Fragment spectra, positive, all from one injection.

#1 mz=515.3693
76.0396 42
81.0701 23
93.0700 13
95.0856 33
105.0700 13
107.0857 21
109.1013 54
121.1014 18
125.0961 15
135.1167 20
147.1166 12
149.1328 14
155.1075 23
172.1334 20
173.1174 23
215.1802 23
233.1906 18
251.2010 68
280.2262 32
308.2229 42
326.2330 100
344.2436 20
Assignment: Ion C27H51N2O7+, likely [M+NH4]+ of C27H47NO7; structure open. Class: Carboxylic acids and derivatives. (p = 0.87). Observed at 549 s.
Assigned peaks: m/z 76.0396 C2H6NO2+; m/z 81.0701 C6H9+; m/z 93.0700 C7H9+; m/z 95.0856 C7H11+; m/z 105.0700 C8H9+; m/z 107.0857 C8H11+; m/z 109.1013 C8H13+; m/z 125.0961 C8H13O+; m/z 135.1167 C10H15+; m/z 147.1166 C11H15+; m/z 149.1328 C11H17+; m/z 155.1075 C9H15O2+; m/z 172.1334 C9H18NO2+; m/z 173.1174 C9H17O3+; m/z 215.1802 C16H23+; m/z 233.1906 C16H25O+; m/z 251.2010 C16H27O2+; m/z 308.2229 C18H30NO3+; m/z 326.2330 C18H32NO4+; m/z 344.2436 C18H34NO5+

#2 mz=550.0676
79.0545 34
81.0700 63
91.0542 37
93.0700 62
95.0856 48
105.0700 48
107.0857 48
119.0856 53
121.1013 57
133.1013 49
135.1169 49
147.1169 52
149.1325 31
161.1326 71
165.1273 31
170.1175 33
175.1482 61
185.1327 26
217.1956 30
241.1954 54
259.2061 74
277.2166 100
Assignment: Low-mass fragments fit 170.1175 C9H16NO2+, 165.1273 C11H17O+, 161.1326 C12H17+, 149.1325 C11H17+, 147.1169 C11H15+, 135.1169 C10H15+, 133.1013 C10H13+, 119.0856 C9H11+, 107.0857 C8H11+, 105.0700 C8H9+, 95.0856 C7H11+, 93.0700 C7H9+, 91.0542 C7H7+, 81.0700 C6H9+, 79.0545 C6H7+. Possible markers: 91.0542 (benzyl or tropylium). Observed at 595 s.

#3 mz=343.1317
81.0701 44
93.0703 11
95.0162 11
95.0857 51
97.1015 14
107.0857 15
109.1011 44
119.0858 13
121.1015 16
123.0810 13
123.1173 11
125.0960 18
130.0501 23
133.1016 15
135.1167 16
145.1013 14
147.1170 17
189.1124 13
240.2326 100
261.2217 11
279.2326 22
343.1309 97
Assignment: Low-mass fragments fit 147.1170 C11H15+, 145.1013 C11H13+, 135.1167 C10H15+, 133.1016 C10H13+, 130.0501 C5H8NO3+, 125.0960 C8H13O+, 123.1173 C9H15+, 123.0810 C8H11O+, 119.0858 C9H11+, 109.1011 C8H13+, 107.0857 C8H11+, 97.1015 C7H13+, 95.0857 C7H11+, 93.0703 C7H9+, 81.0701 C6H9+. Observed at 583 s.

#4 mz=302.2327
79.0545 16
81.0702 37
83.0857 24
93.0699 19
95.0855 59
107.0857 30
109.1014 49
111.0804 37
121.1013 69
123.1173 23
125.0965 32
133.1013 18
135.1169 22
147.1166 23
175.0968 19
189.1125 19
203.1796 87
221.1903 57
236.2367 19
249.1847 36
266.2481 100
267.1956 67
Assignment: Ion C16H32NO4+, likely [M+NH4]+ of C16H28O4; structure open. (p = 0.90). Observed at 519 s.
Assigned peaks: m/z 79.0545 C6H7+; m/z 81.0702 C6H9+; m/z 83.0857 C6H11+; m/z 93.0699 C7H9+; m/z 95.0855 C7H11+; m/z 107.0857 C8H11+; m/z 109.1014 C8H13+; m/z 111.0804 C7H11O+; m/z 123.1173 C9H15+; m/z 125.0965 C8H13O+; m/z 133.1013 C10H13+; m/z 135.1169 C10H15+; m/z 147.1166 C11H15+; m/z 175.0968 C8H15O4+; m/z 189.1125 C9H17O4+; m/z 203.1796 C15H23+ loss of CH9NO4; m/z 221.1903 C15H25O+ loss of CH7NO3; m/z 249.1847 C16H25O2+ loss of 2 H2O + NH3; m/z 267.1956 C16H27O3+ loss of H2O + NH3

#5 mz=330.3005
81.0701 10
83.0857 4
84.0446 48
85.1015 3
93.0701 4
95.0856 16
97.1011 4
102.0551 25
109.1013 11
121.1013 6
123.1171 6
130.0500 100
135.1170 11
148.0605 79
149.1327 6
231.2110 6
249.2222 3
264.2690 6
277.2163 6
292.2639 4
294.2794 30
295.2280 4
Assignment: Ion formula probably C19H40NO3+. Observed at 580 s.

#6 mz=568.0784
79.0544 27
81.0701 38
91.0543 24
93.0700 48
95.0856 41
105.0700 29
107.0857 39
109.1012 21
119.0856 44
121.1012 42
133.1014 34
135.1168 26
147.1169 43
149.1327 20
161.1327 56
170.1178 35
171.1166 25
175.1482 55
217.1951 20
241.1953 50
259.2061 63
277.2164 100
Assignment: Low-mass fragments fit 171.1166 C13H15+, 170.1178 C9H16NO2+, 161.1327 C12H17+, 149.1327 C11H17+, 147.1169 C11H15+, 135.1168 C10H15+, 133.1014 C10H13+, 119.0856 C9H11+, 109.1012 C8H13+, 107.0857 C8H11+, 105.0700 C8H9+, 95.0856 C7H11+, 93.0700 C7H9+, 91.0543 C7H7+, 81.0701 C6H9+, 79.0544 C6H7+. Possible markers: 91.0543 (benzyl or tropylium). Observed at 596 s.

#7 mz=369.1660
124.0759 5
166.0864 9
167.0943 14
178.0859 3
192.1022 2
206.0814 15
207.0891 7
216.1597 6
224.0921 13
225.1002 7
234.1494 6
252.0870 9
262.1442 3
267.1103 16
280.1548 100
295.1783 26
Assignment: Ranked ion formulas (unconfirmed): C17H25N2O7+ (score 0.73, explains 98%). Under C17H25N2O7+: peaks explained: 280.1548 C15H22NO4+, 252.0870 C12H14NO5+, 234.1494 C14H20NO2+, 224.0921 C11H14NO4+, 216.1597 C11H22NO3+, 206.0814 C11H12NO3+, 166.0864 C9H12NO2+, 124.0759 C7H10NO+. Observed at 583 s.

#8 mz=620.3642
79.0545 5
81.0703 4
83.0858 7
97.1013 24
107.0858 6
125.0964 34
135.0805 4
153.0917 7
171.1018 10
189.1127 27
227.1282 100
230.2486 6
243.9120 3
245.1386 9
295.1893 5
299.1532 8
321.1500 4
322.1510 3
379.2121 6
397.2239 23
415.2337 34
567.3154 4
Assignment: Ion formula probably C30H54NO12+. Observed at 578 s.
Assigned peaks: m/z 79.0545 C6H7+; m/z 83.0858 C6H11+; m/z 97.1013 C7H13+; m/z 107.0858 C8H11+; m/z 125.0964 C8H13O+; m/z 135.0805 C9H11O+; m/z 153.0917 C9H13O2+; m/z 171.1018 C9H15O3+; m/z 189.1127 C9H17O4+; m/z 227.1282 C12H19O4+; m/z 230.2486 C14H32NO+; m/z 245.1386 C12H21O5+; m/z 397.2239 C21H33O7+; m/z 415.2337 C21H35O8+

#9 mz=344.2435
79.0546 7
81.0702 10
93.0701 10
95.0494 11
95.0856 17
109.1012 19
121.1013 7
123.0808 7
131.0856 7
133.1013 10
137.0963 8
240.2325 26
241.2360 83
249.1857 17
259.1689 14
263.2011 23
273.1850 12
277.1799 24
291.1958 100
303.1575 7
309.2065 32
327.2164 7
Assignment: Composition C18H34NO5+; not identified further. This scan alone may not settle the call. (p = 0.98). Observed at 529 s.
Assigned peaks: m/z 79.0546 C6H7+; m/z 81.0702 C6H9+; m/z 93.0701 C7H9+; m/z 95.0494 C6H7O+; m/z 95.0856 C7H11+; m/z 109.1012 C8H13+; m/z 123.0808 C8H11O+; m/z 131.0856 C10H11+; m/z 133.1013 C10H13+; m/z 137.0963 C9H13O+; m/z 240.2325 C15H30NO+; m/z 249.1857 C16H25O2+ loss of C2H9NO3; m/z 259.1689 C17H23O2+ loss of CH11NO3; m/z 263.2011 C17H27O2+ loss of CH7NO3; m/z 273.1850 C18H25O2+ loss of H9NO3; m/z 277.1799 C17H25O3+ loss of CH9NO2; m/z 291.1958 C18H27O3+ loss of 2 H2O + NH3; m/z 309.2065 C18H29O4+ loss of H2O + NH3; m/z 327.2164 C18H31O5+ loss of NH3

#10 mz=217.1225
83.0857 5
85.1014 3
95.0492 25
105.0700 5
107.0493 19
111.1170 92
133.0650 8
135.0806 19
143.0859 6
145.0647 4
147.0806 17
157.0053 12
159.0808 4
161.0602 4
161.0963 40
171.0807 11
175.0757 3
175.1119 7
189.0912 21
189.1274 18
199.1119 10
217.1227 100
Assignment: Composition C14H17O2+; not identified further. (p = 0.99). Observed at 582 s.
Assigned peaks: m/z 83.0857 C6H11+; m/z 95.0492 C6H7O+; m/z 105.0700 C8H9+; m/z 107.0493 C7H7O+; m/z 133.0650 C9H9O+ loss of C5H8O; m/z 135.0806 C9H11O+ loss of C5H6O; m/z 143.0859 C11H11+ loss of C3H6O2; m/z 147.0806 C10H11O+ loss of C4H6O; m/z 161.0602 C10H9O2+ loss of C4H8; m/z 161.0963 C11H13O+ loss of C3H4O; m/z 171.0807 C12H11O+ loss of C2H6O; m/z 175.1119 C12H15O+ loss of C2H2O; m/z 189.0912 C12H13O2+ loss of C2H4; m/z 189.1274 C13H17O+ loss of CO; m/z 199.1119 C14H15O+ loss of H2O; m/z 217.1227 C14H17O2+ (precursor)

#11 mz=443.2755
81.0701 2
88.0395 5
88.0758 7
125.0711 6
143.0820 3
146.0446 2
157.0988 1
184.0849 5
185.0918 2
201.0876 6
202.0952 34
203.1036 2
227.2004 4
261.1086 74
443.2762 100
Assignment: Ranked ion formulas (unconfirmed): C22H39N2O7+ (score 0.78, explains 97%). The first would be C22H38N2O7 as [M+H]+. Under C22H39N2O7+: assigned ions: 261.1086 C10H17N2O6+, 227.2004 C14H27O2+, 201.0876 C8H13N2O4+, 143.0820 C6H11N2O2+, 125.0711 C6H9N2O+, 88.0758 C4H10NO+, 88.0395 C3H6NO2+. Observed at 550 s.

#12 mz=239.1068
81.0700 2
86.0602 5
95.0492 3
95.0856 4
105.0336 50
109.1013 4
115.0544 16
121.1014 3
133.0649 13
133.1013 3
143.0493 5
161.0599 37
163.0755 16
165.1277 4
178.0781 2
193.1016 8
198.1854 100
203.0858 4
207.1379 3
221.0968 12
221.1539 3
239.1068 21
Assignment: Ion C16H15O2+, likely [M+H]+ of C16H14O2; structure open. (p = 0.96). Observed at 584 s.
Chance of each structure for C16H14O2 [M+H]+: 1,2-Dibenzoylethane, O=C(CCC(=O)c1ccccc1)c1ccccc1 6%; Cicloprofen, CC(C(=O)O)c1ccc2c(c1)Cc1ccccc1-2 4%; not listed 90%
Assigned peaks: m/z 105.0336 C7H5O+; m/z 115.0544 C9H7+; m/z 133.0649 C9H9O+; m/z 143.0493 C10H7O+ loss of C6H8O; m/z 161.0599 C10H9O2+ loss of C6H6; m/z 163.0755 C10H11O2+ loss of C6H4; m/z 193.1016 C15H13+ loss of CH2O2; m/z 221.0968 C16H13O+ loss of H2O; m/z 239.1068 C16H15O2+ (precursor)

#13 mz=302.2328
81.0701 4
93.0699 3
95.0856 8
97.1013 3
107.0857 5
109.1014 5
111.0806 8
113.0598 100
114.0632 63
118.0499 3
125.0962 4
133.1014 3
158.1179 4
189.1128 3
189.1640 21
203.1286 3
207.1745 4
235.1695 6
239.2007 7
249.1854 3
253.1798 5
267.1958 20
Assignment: Ion C16H32NO4+, likely [M+NH4]+ of C16H28O4; structure open. (p = 0.83). Observed at 566 s.
Assigned peaks: m/z 95.0856 C7H11+; m/z 107.0857 C8H11+; m/z 109.1014 C8H13+; m/z 111.0806 C7H11O+; m/z 113.0598 C6H9O2+; m/z 125.0962 C8H13O+; m/z 189.1640 C14H21+; m/z 207.1745 C14H23O+ loss of C2H9NO3; m/z 235.1695 C15H23O2+ loss of CH9NO2; m/z 239.2007 C15H27O2+ loss of CH5NO2; m/z 253.1798 C15H25O3+ loss of CH7NO; m/z 267.1958 C16H27O3+ loss of H2O + NH3

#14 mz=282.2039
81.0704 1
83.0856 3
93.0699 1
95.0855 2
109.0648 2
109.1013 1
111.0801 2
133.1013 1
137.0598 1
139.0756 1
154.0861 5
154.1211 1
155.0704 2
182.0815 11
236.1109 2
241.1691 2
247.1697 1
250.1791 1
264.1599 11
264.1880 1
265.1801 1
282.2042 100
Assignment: Low-mass fragments fit 83.0856 C6H11+, 81.0704 C6H9+. Observed at 515 s.

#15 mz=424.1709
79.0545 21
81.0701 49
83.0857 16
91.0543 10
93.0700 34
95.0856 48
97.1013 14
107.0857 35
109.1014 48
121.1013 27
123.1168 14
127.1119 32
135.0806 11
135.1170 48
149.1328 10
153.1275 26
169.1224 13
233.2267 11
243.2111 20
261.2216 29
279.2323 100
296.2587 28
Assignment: Low-mass fragments fit 169.1224 C10H17O2+, 153.1275 C10H17O+, 149.1328 C11H17+, 135.1170 C10H15+, 135.0806 C9H11O+, 127.1119 C8H15O+, 123.1168 C9H15+, 109.1014 C8H13+, 107.0857 C8H11+, 97.1013 C7H13+, 95.0856 C7H11+, 93.0700 C7H9+, 91.0543 C7H7+, 83.0857 C6H11+, 81.0701 C6H9+, 79.0545 C6H7+. Observed at 600 s.

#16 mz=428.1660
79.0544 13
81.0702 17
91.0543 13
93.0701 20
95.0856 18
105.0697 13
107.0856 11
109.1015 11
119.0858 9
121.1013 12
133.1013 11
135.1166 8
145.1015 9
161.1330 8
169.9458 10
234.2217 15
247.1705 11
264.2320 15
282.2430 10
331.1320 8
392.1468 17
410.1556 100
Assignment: Ion formula probably C21H31ClNO4S+. (p = 0.62). Observed at 573 s.
Assigned peaks: m/z 79.0544 C6H7+; m/z 81.0702 C6H9+; m/z 91.0543 C7H7+; m/z 93.0701 C7H9+; m/z 95.0856 C7H11+; m/z 105.0697 C8H9+; m/z 107.0856 C8H11+; m/z 109.1015 C8H13+; m/z 119.0858 C9H11+; m/z 133.1013 C10H13+; m/z 135.1166 C10H15+; m/z 145.1015 C11H13+; m/z 161.1330 C12H17+; m/z 234.2217 C16H28N+; m/z 247.1705 C16H23O2+; m/z 264.2320 C17H30NO+; m/z 410.1556 C21H29ClNO3S+ loss of H2O

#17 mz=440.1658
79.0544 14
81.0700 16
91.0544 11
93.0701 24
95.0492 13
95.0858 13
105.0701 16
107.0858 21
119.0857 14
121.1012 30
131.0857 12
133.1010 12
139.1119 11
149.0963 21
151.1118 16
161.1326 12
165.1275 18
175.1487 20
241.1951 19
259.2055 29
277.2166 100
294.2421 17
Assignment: Ion formula probably C22H31ClNO4S+. (p = 0.53). Observed at 590 s.
Assigned peaks: m/z 79.0544 C6H7+; m/z 81.0700 C6H9+; m/z 91.0544 C7H7+; m/z 93.0701 C7H9+; m/z 95.0492 C6H7O+; m/z 95.0858 C7H11+; m/z 105.0701 C8H9+; m/z 107.0858 C8H11+; m/z 119.0857 C9H11+; m/z 131.0857 C10H11+; m/z 133.1010 C10H13+; m/z 139.1119 C9H15O+; m/z 149.0963 C10H13O+; m/z 151.1118 C10H15O+; m/z 161.1326 C12H17+; m/z 165.1275 C11H17O+; m/z 175.1487 C13H19+; m/z 241.1951 C18H25+; m/z 259.2055 C18H27O+; m/z 277.2166 C18H29O2+

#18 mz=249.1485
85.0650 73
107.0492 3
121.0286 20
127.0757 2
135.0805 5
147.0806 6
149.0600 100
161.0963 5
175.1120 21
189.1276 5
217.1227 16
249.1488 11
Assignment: Ion C15H21O3+, likely [M+H]+ of C15H20O3; structure open. (p = 0.72). Observed at 591 s.
Chance of each structure for C15H20O3 [M+H]+: 1-(4-ethoxyphenyl)-2-(1-methoxycyclobutyl)ethanone, CCOc1ccc(C(=O)CC2(OC)CCC2)cc1 6%; 1-(3-ethoxyphenyl)-2-(1-methoxycyclobutyl)ethanone, CCOc1cccc(C(=O)CC2(OC)CCC2)c1 5%; COc1ccc(C(=O)CC2(OC)CCC2)c(C)c1 5%; not listed 84%
Assigned peaks: m/z 85.0650 C5H9O+; m/z 121.0286 C7H5O2+; m/z 135.0805 C9H11O+; m/z 147.0806 C10H11O+; m/z 149.0600 C9H9O2+; m/z 161.0963 C11H13O+ loss of C4H8O2; m/z 175.1120 C12H15O+ loss of C3H6O2; m/z 189.1276 C13H17O+ loss of C2H4O2; m/z 217.1227 C14H17O2+ loss of CH4O; m/z 249.1488 C15H21O3+ (precursor)

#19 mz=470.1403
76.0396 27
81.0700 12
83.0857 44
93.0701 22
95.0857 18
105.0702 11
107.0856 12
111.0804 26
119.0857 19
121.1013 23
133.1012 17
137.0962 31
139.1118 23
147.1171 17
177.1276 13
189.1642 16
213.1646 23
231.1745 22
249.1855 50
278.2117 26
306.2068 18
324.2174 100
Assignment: Low-mass fragments fit 147.1171 C11H15+, 139.1118 C9H15O+, 137.0962 C9H13O+, 133.1012 C10H13+, 119.0857 C9H11+, 111.0804 C7H11O+, 107.0856 C8H11+, 105.0702 C8H9+, 95.0857 C7H11+, 93.0701 C7H9+, 83.0857 C6H11+, 81.0700 C6H9+, 76.0396 C2H6NO2+. Observed at 545 s.

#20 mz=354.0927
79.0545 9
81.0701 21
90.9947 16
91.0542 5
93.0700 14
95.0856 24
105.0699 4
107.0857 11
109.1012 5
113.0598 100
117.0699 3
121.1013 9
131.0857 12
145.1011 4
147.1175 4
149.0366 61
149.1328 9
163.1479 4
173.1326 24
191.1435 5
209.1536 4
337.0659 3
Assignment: Ranked ion formulas (unconfirmed): C17H21ClNO3S+ (score 0.38, explains 100%). Low-mass fragments fit 149.1328 C11H17+, 131.0857 C10H11+, 113.0598 C6H9O2+, 107.0857 C8H11+, 95.0856 C7H11+, 93.0700 C7H9+, 91.0542 C7H7+, 81.0701 C6H9+, 79.0545 C6H7+. Observed at 578 s.

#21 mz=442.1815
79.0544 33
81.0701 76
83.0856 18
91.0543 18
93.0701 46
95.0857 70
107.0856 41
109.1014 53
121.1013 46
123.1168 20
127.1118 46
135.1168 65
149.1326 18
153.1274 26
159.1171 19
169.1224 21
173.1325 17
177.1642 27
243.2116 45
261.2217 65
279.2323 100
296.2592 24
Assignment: Low-mass fragments fit 173.1325 C13H17+, 169.1224 C10H17O2+, 159.1171 C12H15+, 153.1274 C10H17O+, 149.1326 C11H17+, 135.1168 C10H15+, 127.1118 C8H15O+, 123.1168 C9H15+, 109.1014 C8H13+, 107.0856 C8H11+, 95.0857 C7H11+, 93.0701 C7H9+, 91.0543 C7H7+, 83.0856 C6H11+, 81.0701 C6H9+, 79.0544 C6H7+. Possible markers: 91.0543 (benzyl or tropylium). Observed at 601 s.

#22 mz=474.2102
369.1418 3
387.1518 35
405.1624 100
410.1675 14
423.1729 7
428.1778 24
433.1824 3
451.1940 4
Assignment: Ranked ion formulas (unconfirmed): C18H37NO11P+ (score 0.17, explains 75%). Observed at 598 s.

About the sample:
Source given for the study: environmental samples
Acquired on: Q Exactive
Method: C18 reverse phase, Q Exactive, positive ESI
Extract: solid phase extraction (PPL), methanol
Material: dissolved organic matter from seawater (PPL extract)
Dataset: Lab ETNP 2017 and 2018
Accession: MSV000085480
